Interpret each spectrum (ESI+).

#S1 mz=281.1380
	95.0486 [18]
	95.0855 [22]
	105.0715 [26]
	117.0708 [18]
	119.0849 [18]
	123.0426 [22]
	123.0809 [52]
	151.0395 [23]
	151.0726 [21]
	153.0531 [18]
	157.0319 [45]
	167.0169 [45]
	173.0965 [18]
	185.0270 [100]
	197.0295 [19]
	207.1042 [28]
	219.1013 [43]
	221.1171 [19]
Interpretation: Likely formula C15H20O5 ([M+H]+, ion C15H21O5+). It comes off at 4.0 min.

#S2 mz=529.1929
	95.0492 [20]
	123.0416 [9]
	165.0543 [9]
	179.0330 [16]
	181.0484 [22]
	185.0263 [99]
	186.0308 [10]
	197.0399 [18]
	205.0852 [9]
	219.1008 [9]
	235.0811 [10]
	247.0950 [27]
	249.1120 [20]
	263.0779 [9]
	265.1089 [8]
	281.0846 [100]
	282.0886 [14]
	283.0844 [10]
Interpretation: Small ions: 95.0492 C6H7O+. It comes off at 4.3 min.

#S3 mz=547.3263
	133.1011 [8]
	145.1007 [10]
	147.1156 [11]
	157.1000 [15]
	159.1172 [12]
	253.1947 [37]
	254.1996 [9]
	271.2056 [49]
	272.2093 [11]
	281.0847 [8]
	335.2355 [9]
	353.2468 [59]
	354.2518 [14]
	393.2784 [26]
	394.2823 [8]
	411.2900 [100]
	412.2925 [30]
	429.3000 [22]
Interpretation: Small ions: 159.1172 C12H15+, 157.1000 C12H13+, 147.1156 C11H15+, 145.1007 C11H13+, 133.1011 C10H13+. It comes off at 4.3 min.

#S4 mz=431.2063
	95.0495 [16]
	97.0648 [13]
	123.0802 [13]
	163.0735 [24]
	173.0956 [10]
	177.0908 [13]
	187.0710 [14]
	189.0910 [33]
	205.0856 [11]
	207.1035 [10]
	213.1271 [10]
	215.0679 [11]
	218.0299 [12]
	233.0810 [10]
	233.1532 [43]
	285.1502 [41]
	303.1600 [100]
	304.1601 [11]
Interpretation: Ion formula probably C24H31O7+. It comes off at 4.3 min.
Fragment ions: m/z 303.1600 C18H23O4+; m/z 233.1532 C15H21O2+; m/z 233.0810 C13H13O4+; m/z 213.1271 C15H17O+; m/z 205.0856 C12H13O3+; m/z 189.0910 C12H13O2+; m/z 177.0908 C11H13O2+; m/z 173.0956 C12H13O+; m/z 97.0648 C6H9O+; m/z 95.0495 C6H7O+

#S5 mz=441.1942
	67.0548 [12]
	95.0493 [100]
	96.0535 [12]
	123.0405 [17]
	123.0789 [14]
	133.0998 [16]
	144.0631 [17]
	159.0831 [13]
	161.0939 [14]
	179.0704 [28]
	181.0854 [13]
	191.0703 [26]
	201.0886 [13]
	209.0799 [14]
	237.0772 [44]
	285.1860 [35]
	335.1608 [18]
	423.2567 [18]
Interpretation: Small ions: 95.0493 C6H7O+, 67.0548 C5H7+. It comes off at 4.4 min.

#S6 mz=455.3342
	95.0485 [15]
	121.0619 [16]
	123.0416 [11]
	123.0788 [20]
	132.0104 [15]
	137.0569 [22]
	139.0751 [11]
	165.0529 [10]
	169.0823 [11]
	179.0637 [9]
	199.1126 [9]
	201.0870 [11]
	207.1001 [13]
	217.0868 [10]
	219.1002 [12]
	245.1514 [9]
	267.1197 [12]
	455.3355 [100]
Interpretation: Ion formula probably C24H48NaO6+. This ion alone may not settle the call. It comes off at 4.5 min.

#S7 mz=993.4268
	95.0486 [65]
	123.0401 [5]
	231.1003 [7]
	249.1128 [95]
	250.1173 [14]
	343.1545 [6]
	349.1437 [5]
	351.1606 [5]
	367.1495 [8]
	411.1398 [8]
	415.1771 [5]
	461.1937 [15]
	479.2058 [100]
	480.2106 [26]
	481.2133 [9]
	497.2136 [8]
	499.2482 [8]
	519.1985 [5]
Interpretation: Ion formula probably C56H65O16+. It comes off at 4.5 min.
Fragment ions: m/z 519.1985 C30H31O8+; m/z 499.2482 C32H35O5+; m/z 497.2136 C28H33O8+; m/z 479.2058 C28H31O7+; m/z 461.1937 C28H29O6+; m/z 349.1437 C22H21O4+; m/z 343.1545 C20H23O5+; m/z 249.1128 C14H17O4+; m/z 231.1003 C14H15O3+; m/z 95.0486 C6H7O+

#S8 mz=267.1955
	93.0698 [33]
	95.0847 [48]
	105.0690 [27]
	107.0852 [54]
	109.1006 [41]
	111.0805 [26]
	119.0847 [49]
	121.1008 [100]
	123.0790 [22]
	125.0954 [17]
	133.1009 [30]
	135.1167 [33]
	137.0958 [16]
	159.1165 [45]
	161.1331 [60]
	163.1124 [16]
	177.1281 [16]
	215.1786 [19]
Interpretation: Likely formula C16H26O3 ([M+H]+, ion C16H27O3+). It comes off at 4.6 min.
Fragment ions: m/z 137.0958 C9H13O+; m/z 135.1167 C10H15+; m/z 133.1009 C10H13+; m/z 125.0954 C8H13O+; m/z 121.1008 C9H13+; m/z 119.0847 C9H11+; m/z 111.0805 C7H11O+; m/z 109.1006 C8H13+; m/z 107.0852 C8H11+; m/z 105.0690 C8H9+; m/z 95.0847 C7H11+; m/z 93.0698 C7H9+

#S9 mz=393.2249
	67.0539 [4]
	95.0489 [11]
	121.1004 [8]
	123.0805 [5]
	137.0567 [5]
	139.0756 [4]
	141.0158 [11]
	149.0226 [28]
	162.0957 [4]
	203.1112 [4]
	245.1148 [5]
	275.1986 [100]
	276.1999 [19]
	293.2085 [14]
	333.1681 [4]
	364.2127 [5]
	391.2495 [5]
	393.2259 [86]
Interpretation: Ion formula probably C20H34NaO6+. It comes off at 4.7 min.
Fragment ions: m/z 393.2259 C20H34NaO6+ precursor; m/z 333.1681 C17H26NaO5+; m/z 293.2085 C16H30NaO3+; m/z 245.1148 C13H18NaO3+; m/z 149.0226 C8H5O3+; m/z 141.0158 C4H6NaO4+; m/z 121.1004 C9H13+; m/z 95.0489 C6H7O+

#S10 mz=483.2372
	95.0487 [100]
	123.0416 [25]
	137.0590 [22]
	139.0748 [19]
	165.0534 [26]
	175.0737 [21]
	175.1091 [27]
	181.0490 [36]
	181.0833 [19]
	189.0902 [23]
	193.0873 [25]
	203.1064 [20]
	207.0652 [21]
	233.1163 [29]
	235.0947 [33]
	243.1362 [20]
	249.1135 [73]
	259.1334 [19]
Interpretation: No confident match or formula. It comes off at 4.7 min.

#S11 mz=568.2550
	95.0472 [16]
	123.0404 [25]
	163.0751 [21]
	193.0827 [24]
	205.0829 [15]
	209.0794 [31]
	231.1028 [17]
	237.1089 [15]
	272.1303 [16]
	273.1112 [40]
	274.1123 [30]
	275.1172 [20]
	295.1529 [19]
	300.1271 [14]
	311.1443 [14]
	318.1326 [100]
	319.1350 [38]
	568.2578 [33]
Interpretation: Formula candidates: C26H43NNaO9S+ (100% of fragment height). It comes off at 4.8 min.

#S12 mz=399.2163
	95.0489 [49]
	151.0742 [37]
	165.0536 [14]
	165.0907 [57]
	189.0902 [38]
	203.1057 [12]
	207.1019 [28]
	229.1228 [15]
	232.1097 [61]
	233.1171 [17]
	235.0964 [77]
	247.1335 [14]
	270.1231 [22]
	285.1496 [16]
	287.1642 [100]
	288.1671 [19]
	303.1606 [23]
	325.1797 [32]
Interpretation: Likely formula C24H30O5 ([M+H]+, ion C24H31O5+). It comes off at 4.9 min.
Fragment ions: m/z 325.1797 C21H25O3+; m/z 287.1642 C18H23O3+; m/z 270.1231 C17H18O3+•; m/z 247.1335 C15H19O3+; m/z 235.0964 C13H15O4+; m/z 233.1171 C14H17O3+; m/z 232.1097 C14H16O3+•; m/z 229.1228 C15H17O2+; m/z 207.1019 C12H15O3+; m/z 203.1057 C13H15O2+; m/z 189.0902 C12H13O2+; m/z 165.0907 C10H13O2+; m/z 165.0536 C9H9O3+; m/z 151.0742 C9H11O2+; m/z 95.0489 C6H7O+
Structure candidates for C24H30O5 [M+H]+, most likely first: 0.48 Dihydrotrichodermolide, CC=CC=CC(=O)CC1=C(C)C(=O)C2(C)OC(=O)C1(C)C2CC(=O)CCC=CC; 0.52 other

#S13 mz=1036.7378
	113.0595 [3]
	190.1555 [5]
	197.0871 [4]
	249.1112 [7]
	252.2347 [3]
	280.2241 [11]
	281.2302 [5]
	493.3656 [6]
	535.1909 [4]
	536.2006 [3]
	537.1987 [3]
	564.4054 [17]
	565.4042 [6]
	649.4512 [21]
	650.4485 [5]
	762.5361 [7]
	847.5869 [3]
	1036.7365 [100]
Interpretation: No annotation. It comes off at 5.0 min.

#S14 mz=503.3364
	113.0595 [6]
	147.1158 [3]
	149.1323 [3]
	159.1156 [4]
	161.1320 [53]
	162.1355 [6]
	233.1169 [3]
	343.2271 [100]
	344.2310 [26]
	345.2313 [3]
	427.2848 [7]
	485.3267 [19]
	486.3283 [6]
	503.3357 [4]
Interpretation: Ion formula probably C30H47O6+. It comes off at 5.2 min.
Fragment ions: m/z 503.3357 C30H47O6+ precursor; m/z 485.3267 C30H45O5+; m/z 427.2848 C27H39O4+; m/z 343.2271 C22H31O3+; m/z 161.1320 C12H17+; m/z 113.0595 C6H9O2+

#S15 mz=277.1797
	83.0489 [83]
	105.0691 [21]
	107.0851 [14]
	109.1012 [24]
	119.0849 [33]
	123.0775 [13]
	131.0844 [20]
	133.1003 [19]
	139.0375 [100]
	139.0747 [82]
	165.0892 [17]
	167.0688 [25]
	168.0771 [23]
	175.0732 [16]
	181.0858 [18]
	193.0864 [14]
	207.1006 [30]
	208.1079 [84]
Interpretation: Ion formula probably C17H25O3+. It comes off at 5.2 min.
Fragment ions: m/z 208.1079 C12H16O3+•; m/z 207.1006 C12H15O3+; m/z 193.0864 C11H13O3+; m/z 181.0858 C10H13O3+; m/z 168.0771 C9H12O3+•; m/z 139.0747 C8H11O2+; m/z 133.1003 C10H13+; m/z 131.0844 C10H11+; m/z 119.0849 C9H11+; m/z 109.1012 C8H13+; m/z 107.0851 C8H11+; m/z 105.0691 C8H9+; m/z 83.0489 C5H7O+
Structure candidates for C17H24O3 [M+H]+, most likely first: 0.07 Acrepyrone A, CC=C(C)CC(C)=CC(C)c1cc(=O)c(C)c(OC)o1; 0.05 Onchidal, C=C1CCCC(C)(C)C1CC=C(C=O)C=COC(C)=O; 0.88 other

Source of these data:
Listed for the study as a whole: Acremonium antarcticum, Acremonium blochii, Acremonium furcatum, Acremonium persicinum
Instrument: impact HD
Preparation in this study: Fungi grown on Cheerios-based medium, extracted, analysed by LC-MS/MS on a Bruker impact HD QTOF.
Method: LC-MS/MS, Bruker impact HD
Medium: Cheerios-based medium
Title: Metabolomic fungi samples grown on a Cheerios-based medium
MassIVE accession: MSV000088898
